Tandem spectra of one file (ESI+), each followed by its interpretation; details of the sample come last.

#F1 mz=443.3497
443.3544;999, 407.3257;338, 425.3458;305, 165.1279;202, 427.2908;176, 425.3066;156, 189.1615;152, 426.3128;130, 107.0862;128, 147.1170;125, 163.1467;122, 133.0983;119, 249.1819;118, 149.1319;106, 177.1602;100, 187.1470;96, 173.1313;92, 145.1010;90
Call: Best ion formula, uncertain: C29H47O3+. RT 289 s.
Peaks: m/z 107.0862 C8H11+; m/z 145.1010 C11H13+; m/z 147.1170 C11H15+; m/z 163.1467 C12H19+; m/z 165.1279 C11H17O+; m/z 173.1313 C13H17+; m/z 187.1470 C14H19+; m/z 189.1615 C14H21+; m/z 249.1819 C16H25O2+; m/z 407.3257 C29H43O+ loss of 2 H2O; m/z 443.3544 C29H47O3+ (precursor)

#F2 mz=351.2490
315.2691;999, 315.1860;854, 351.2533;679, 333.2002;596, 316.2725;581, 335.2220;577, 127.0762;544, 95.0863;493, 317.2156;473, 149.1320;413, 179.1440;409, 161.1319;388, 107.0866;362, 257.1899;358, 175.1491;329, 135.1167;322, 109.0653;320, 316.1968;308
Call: Neutral losses: HCl to 315.2691. Small ions: 107.0866 C8H11+, 95.0863 C7H11+. Formula: undetermined. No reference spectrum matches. RT 324 s.

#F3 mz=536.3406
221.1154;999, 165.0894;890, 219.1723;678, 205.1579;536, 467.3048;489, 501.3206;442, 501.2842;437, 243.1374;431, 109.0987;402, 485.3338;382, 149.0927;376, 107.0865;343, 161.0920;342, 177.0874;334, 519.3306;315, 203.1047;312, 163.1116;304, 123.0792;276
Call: Small ions: 107.0865 C8H11+. Formula: undetermined. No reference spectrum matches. RT 312 s.

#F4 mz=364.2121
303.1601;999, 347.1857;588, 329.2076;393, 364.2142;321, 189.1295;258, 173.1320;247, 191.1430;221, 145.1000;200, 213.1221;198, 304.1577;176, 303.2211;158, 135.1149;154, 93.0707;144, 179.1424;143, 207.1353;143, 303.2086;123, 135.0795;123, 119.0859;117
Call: Neutral losses: NH3 to 347.1857. Small ions: 93.0707 C7H9+. Formula: undetermined. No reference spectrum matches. RT 288 s.

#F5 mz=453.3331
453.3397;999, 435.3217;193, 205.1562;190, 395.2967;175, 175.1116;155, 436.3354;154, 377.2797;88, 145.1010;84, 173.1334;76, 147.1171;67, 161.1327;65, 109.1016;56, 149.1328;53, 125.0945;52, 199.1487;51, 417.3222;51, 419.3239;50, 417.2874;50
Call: Best ion formula, uncertain: C30H45O3+. A better scan would help confirm this. RT 303 s.
Peaks: m/z 109.1016 C8H13+; m/z 125.0945 C8H13O+; m/z 145.1010 C11H13+; m/z 147.1171 C11H15+; m/z 173.1334 C13H17+; m/z 175.1116 C12H15O+; m/z 199.1487 C15H19+; m/z 205.1562 C14H21O+; m/z 377.2797 C27H37O+ loss of C3H8O2; m/z 395.2967 C27H39O2+ loss of C3H6O; m/z 435.3217 C30H43O2+ loss of H2O; m/z 453.3397 C30H45O3+ (precursor)

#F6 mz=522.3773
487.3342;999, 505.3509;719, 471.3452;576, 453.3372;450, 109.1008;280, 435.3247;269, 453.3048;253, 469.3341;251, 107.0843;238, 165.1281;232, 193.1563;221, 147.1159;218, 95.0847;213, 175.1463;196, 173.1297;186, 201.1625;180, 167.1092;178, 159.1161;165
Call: Best ion formula, uncertain: C30H52NO6+. A better scan would help confirm this. RT 296 s.
Peaks: m/z 95.0847 C7H11+; m/z 107.0843 C8H11+; m/z 109.1008 C8H13+; m/z 147.1159 C11H15+; m/z 159.1161 C12H15+; m/z 165.1281 C11H17O+; m/z 175.1463 C13H19+; m/z 193.1563 C13H21O+; m/z 201.1625 C15H21+; m/z 469.3341 C30H45O4+ loss of 2 H2O + NH3; m/z 505.3509 C30H49O6+ loss of NH3

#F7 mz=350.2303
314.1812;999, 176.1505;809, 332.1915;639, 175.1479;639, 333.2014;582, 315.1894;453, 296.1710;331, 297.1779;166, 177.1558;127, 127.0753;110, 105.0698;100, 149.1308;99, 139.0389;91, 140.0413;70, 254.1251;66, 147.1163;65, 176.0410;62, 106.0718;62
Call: The ion is C20H32NO4+. A better scan would help confirm this. Some main peaks are unassigned, so the spectrum may be mixed. RT 293 s.

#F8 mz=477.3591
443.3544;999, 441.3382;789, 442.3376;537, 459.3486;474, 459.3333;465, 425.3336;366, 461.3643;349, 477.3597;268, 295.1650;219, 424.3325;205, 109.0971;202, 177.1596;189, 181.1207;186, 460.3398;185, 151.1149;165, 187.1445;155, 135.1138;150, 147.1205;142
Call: Best ion formula, uncertain: C29H49O5+. RT 302 s.

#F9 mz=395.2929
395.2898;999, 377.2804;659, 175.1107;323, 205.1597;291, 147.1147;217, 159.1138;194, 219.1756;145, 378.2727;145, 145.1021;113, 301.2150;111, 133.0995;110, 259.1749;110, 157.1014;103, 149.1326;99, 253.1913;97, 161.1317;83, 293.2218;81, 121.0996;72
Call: Neutral losses: H2O to 377.2804. Candidate ion formulas, none certain: C22H39N2O4+ 0.41; C25H40NaO2+ 0.10. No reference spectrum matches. RT 306 s.

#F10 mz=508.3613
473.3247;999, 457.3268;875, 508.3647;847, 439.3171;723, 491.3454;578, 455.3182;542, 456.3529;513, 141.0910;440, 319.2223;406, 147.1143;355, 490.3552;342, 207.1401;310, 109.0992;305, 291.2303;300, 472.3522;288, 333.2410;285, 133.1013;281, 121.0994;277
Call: Neutral losses: H2O + NH3 to 473.3247. Formula: undetermined. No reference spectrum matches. RT 291 s.

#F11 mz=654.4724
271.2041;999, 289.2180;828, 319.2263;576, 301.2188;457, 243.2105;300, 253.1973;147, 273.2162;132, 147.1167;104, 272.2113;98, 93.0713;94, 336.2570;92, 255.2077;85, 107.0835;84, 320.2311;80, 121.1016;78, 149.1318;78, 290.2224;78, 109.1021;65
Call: Best ion formula, uncertain: C40H64NO6+. RT 301 s.
Peaks: m/z 93.0713 C7H9+; m/z 107.0835 C8H11+; m/z 109.1021 C8H13+; m/z 147.1167 C11H15+; m/z 243.2105 C18H27+; m/z 253.1973 C19H25+; m/z 255.2077 C19H27+; m/z 271.2041 C19H27O+; m/z 289.2180 C19H29O2+; m/z 301.2188 C20H29O2+; m/z 319.2263 C20H31O3+

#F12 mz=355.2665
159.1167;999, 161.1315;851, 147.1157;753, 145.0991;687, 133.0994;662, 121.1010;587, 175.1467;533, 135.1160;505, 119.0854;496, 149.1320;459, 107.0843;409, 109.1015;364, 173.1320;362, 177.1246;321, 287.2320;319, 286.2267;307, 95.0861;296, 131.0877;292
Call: Small ions: 109.1015 C8H13+, 95.0861 C7H11+. Candidate ion formulas, none certain: C21H39O2S+ 0.31. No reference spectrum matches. RT 300 s.

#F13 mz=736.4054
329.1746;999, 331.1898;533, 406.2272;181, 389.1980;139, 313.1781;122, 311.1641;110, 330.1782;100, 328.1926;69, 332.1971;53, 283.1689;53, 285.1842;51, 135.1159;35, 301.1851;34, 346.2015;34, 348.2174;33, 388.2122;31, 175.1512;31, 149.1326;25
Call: Candidate ion formulas, none certain: C42H58NO10+ 0.11. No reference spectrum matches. RT 286 s.

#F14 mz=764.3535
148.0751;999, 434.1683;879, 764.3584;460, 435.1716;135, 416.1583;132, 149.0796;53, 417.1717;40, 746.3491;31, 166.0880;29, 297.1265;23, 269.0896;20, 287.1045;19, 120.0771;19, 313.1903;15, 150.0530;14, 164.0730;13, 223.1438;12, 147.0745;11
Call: Ion C44H50N3O9+, likely [M+H]+ of C44H49N3O9; structure open. RT 329 s.
Peaks: m/z 148.0751 C9H10NO+; m/z 416.1583 C24H22N3O4+; m/z 434.1683 C24H24N3O5+; m/z 764.3584 C44H50N3O9+ (precursor)

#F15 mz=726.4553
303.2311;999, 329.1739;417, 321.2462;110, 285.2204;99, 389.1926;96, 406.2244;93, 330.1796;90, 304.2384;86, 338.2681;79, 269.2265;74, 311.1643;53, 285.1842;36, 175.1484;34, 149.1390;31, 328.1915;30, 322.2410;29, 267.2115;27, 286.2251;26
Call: Best ion formula, uncertain: C42H64NO9+. RT 285 s.
Peaks: m/z 269.2265 C20H29+; m/z 285.2204 C20H29O+; m/z 303.2311 C20H31O2+; m/z 311.1643 C20H23O3+; m/z 329.1739 C20H25O4+; m/z 338.2681 C20H36NO3+; m/z 406.2244 C22H32NO6+

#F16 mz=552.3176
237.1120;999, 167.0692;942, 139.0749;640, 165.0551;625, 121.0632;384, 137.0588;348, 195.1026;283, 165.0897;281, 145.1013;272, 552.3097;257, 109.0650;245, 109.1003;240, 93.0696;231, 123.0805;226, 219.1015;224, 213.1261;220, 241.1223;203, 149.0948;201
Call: Ion C29H46NO9+, likely [M+NH4]+ of C29H42O9; structure open. RT 288 s.
Peaks: m/z 93.0696 C7H9+; m/z 109.0650 C7H9O+; m/z 109.1003 C8H13+; m/z 121.0632 C8H9O+; m/z 123.0805 C8H11O+; m/z 137.0588 C8H9O2+; m/z 139.0749 C8H11O2+; m/z 145.1013 C11H13+; m/z 149.0948 C10H13O+; m/z 165.0551 C9H9O3+; m/z 165.0897 C10H13O2+; m/z 167.0692 C9H11O3+; m/z 195.1026 C11H15O3+; m/z 213.1261 C15H17O+; m/z 219.1015 C13H15O3+; m/z 237.1120 C13H17O4+; m/z 241.1223 C16H17O2+; m/z 552.3097 C29H46NO9+ (precursor)

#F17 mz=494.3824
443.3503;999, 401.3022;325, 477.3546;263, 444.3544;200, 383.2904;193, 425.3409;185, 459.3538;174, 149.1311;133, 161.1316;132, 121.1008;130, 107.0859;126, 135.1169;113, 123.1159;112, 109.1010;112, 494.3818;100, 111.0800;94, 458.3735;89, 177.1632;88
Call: Best ion formula, uncertain: C29H52NO5+. RT 329 s.
Peaks: m/z 107.0859 C8H11+; m/z 109.1010 C8H13+; m/z 111.0800 C7H11O+; m/z 123.1159 C9H15+; m/z 135.1169 C10H15+; m/z 177.1632 C13H21+; m/z 383.2904 C26H39O2+; m/z 401.3022 C26H41O3+ loss of C3H11NO2; m/z 477.3546 C29H49O5+ loss of NH3; m/z 494.3818 C29H52NO5+ (precursor)

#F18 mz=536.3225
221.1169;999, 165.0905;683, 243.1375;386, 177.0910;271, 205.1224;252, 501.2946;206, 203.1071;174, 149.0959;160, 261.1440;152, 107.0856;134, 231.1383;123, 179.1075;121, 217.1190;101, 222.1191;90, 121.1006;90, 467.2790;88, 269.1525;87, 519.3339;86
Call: Ion C29H46NO8+, likely [M+NH4]+ of C29H42O8; structure open. A better scan would help confirm this. RT 327 s.
Peaks: m/z 107.0856 C8H11+; m/z 149.0959 C10H13O+; m/z 165.0905 C10H13O2+; m/z 177.0910 C11H13O2+; m/z 179.1075 C11H15O2+; m/z 203.1071 C13H15O2+; m/z 205.1224 C13H17O2+; m/z 221.1169 C13H17O3+; m/z 231.1383 C15H19O2+; m/z 243.1375 C16H19O2+; m/z 269.1525 C18H21O2+

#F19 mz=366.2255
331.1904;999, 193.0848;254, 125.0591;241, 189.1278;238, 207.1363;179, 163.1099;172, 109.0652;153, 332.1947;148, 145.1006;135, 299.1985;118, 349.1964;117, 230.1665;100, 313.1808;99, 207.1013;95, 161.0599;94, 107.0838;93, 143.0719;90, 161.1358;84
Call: Best ion formula, uncertain: C20H32NO5+. RT 290 s.
Peaks: m/z 107.0838 C8H11+; m/z 109.0652 C7H9O+; m/z 125.0591 C7H9O2+; m/z 145.1006 C11H13+; m/z 161.0599 C10H9O2+; m/z 163.1099 C11H15O+; m/z 189.1278 C13H17O+; m/z 193.0848 C11H13O3+; m/z 207.1013 C12H15O3+; m/z 207.1363 C13H19O2+; m/z 313.1808 C20H25O3+ loss of 2 H2O + NH3; m/z 331.1904 C20H27O4+ loss of H2O + NH3; m/z 349.1964 C20H29O5+ loss of NH3

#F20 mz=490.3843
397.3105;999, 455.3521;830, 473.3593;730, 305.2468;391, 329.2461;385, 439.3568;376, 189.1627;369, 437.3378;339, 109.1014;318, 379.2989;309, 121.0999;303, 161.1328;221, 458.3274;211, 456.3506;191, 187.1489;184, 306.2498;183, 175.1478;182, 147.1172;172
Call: Best ion formula, uncertain: C30H52NO4+. RT 327 s.
Peaks: m/z 109.1014 C8H13+; m/z 147.1172 C11H15+; m/z 175.1478 C13H19+; m/z 187.1489 C14H19+; m/z 189.1627 C14H21+; m/z 305.2468 C20H33O2+; m/z 329.2461 C22H33O2+; m/z 379.2989 C27H39O+; m/z 397.3105 C27H41O2+ loss of C3H11NO2; m/z 437.3378 C30H45O2+ loss of 2 H2O + NH3; m/z 455.3521 C30H47O3+ loss of H2O + NH3; m/z 456.3506 C29H46NO3+ loss of CH6O; m/z 473.3593 C30H49O4+ loss of NH3

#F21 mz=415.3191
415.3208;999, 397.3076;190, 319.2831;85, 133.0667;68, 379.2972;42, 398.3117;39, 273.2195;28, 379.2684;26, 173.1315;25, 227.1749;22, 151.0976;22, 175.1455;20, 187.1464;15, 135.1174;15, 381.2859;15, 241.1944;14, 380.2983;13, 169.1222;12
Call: Best ion formula, uncertain: C27H43O3+. RT 319 s.
Peaks: m/z 135.1174 C10H15+; m/z 169.1222 C10H17O2+; m/z 173.1315 C13H17+; m/z 187.1464 C14H19+; m/z 241.1944 C18H25+; m/z 273.2195 C19H29O+; m/z 379.2972 C27H39O+ loss of 2 H2O; m/z 397.3076 C27H41O2+ loss of H2O; m/z 415.3208 C27H43O3+ (precursor)

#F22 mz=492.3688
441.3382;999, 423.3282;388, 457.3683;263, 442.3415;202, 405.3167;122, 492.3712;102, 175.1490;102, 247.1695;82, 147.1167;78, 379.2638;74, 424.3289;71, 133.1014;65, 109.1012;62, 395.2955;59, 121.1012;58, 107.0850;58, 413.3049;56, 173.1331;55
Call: Candidate ion formulas, none certain: C29H50NO5+ 0.68. The first would be C29H49NO5 as [M+H]+. If C29H50NO5+: assigned ions: 413.3049 C27H41O3+, 395.2955 C27H39O2+, 379.2638 C26H35O2+, 247.1695 C16H23O2+, 175.1490 C13H19+, 173.1331 C13H17+, 147.1167 C11H15+, 109.1012 C8H13+, 107.0850 C8H11+. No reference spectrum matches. RT 321 s.

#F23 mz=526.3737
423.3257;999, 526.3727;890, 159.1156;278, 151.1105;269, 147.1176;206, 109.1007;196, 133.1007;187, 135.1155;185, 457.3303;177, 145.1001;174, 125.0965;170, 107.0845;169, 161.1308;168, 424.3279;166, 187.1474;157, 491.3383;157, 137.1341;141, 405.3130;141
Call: Neutral losses: H2O + NH3 to 491.3383. Small ions: 137.1341 C10H17+. Formula: undetermined. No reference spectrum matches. RT 296 s.

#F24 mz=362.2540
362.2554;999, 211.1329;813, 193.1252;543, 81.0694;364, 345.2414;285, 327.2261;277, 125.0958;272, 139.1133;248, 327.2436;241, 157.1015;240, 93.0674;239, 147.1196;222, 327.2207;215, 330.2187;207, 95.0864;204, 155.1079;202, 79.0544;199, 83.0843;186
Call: Small ions: 155.1079 C9H15O2+, 139.1133 C9H15O+, 95.0864 C7H11+, 83.0843 C6H11+. Formula: undetermined. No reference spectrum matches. RT 318 s.

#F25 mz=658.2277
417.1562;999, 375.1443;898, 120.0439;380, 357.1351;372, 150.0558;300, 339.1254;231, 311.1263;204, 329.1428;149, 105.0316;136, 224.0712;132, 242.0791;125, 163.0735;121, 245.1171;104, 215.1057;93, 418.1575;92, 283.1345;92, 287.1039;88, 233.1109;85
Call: Candidate ion formulas, none certain: C36H36NO11+ 0.16. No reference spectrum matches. RT 287 s.

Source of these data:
Sample origin: Euphorbia milii
Acquired on: Maxis II q-TOF
Preparation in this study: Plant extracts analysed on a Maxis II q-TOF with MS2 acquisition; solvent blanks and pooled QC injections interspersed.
Dataset: Various plant parts
